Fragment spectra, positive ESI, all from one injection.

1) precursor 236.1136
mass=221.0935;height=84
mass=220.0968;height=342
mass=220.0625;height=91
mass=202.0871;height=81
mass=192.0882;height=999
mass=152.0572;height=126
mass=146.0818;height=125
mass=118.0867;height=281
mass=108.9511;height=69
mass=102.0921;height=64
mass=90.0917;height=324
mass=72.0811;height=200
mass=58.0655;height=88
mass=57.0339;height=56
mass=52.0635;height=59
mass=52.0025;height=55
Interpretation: By mass alone: 146.0818 C6H12NO3+, 118.0867 C5H12NO2+, 102.0921 C5H12NO+, 90.0917 C4H12NO+, 72.0811 C4H10N+, 58.0655 C3H8N+, 57.0339 C3H5O+. No confident formula. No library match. Retention time: 388 s.

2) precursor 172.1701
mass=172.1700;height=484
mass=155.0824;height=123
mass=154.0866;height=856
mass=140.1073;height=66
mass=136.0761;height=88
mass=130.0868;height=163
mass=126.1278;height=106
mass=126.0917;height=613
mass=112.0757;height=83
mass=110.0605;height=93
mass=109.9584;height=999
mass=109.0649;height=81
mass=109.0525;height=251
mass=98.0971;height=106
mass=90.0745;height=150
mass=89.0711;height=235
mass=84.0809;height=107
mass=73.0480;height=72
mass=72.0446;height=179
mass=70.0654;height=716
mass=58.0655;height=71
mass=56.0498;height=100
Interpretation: Ion formula probably C10H22NO+. Retention time: 389 s.

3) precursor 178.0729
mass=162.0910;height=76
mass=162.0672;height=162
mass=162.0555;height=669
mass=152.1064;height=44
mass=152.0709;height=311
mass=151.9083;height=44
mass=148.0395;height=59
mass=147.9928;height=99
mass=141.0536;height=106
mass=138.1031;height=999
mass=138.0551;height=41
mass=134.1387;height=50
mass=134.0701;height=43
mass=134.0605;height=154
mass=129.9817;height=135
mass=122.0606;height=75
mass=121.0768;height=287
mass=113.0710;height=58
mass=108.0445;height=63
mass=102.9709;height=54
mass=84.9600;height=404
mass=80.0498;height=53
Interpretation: By mass alone: 148.0395 C8H6NO2+, 122.0606 C7H8NO+, 121.0768 C7H9N2+, 113.0710 C5H9N2O+, 108.0445 C6H6NO+. No confident formula. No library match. Retention time: 395 s.

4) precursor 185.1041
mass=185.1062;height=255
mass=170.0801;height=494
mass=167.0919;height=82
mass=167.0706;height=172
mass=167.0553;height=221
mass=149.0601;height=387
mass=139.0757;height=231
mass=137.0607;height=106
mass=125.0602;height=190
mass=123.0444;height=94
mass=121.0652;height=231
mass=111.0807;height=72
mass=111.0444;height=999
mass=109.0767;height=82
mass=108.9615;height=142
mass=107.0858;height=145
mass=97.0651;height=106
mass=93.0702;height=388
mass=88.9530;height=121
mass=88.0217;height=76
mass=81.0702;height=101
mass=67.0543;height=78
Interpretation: C7H13N4O2+; most likely C7H12N4O2 as [M+H]+. No structure assigned. Retention time: 412 s.

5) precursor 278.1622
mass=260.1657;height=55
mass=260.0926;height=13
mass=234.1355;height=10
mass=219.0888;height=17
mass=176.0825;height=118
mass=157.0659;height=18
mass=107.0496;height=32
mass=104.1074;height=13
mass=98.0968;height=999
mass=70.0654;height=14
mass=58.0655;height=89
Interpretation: By mass alone: 98.0968 C6H12N+, 58.0655 C3H8N+. No confident formula. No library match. Retention time: 415 s.

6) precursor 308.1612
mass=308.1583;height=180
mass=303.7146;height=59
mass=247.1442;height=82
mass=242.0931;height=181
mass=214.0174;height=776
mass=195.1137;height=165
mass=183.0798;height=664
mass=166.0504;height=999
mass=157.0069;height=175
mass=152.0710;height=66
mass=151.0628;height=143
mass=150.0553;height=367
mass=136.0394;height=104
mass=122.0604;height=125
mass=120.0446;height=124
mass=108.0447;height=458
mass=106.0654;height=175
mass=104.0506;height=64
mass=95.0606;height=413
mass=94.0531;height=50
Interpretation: By mass alone: 152.0710 C8H10NO2+, 136.0394 C7H6NO2+, 122.0604 C7H8NO+, 108.0447 C6H6NO+, 106.0654 C7H8N+, 95.0606 C5H7N2+. No confident formula. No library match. Retention time: 418 s.

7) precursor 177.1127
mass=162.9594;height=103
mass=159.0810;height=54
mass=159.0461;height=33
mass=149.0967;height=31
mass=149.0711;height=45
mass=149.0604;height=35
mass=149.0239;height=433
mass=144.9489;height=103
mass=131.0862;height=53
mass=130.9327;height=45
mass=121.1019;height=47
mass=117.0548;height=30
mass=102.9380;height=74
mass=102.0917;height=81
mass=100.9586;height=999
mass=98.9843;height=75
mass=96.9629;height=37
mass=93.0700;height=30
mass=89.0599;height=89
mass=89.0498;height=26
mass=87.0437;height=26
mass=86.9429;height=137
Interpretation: Ion formula probably C8H17O4+. This spectrum alone may not be enough to confirm it. Much of the strong signal is not assigned to this ion. Retention time: 419 s.

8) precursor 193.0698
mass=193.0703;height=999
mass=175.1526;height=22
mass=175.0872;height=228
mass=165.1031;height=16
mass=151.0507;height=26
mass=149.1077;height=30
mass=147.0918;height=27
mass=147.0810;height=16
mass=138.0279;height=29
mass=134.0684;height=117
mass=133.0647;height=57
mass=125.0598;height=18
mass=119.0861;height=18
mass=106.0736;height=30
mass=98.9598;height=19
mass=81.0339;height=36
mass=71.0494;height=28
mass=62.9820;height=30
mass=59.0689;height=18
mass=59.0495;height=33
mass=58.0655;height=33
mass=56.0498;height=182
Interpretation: By mass alone: 125.0598 C7H9O2+, 119.0861 C9H11+, 81.0339 C5H5O+, 71.0494 C4H7O+, 59.0495 C3H7O+, 58.0655 C3H8N+, 56.0498 C3H6N+. No confident formula. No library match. Retention time: 421 s.

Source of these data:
Mass spectrometer: Q Exactive
Study design: Swiss wastewater treatment plant effluent samples were measured by LC-HRMS/MS for retrospective non-target analysis in regulatory water monitoring. Samples come from many plants collected in two different weeks.
Preparation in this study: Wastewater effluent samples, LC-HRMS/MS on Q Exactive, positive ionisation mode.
Material: wastewater effluent
Method: positive mode LC-MS/MS Q Exactive
Dataset: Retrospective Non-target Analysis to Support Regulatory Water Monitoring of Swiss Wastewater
Tags: wastewater, wastewater effluent
Repository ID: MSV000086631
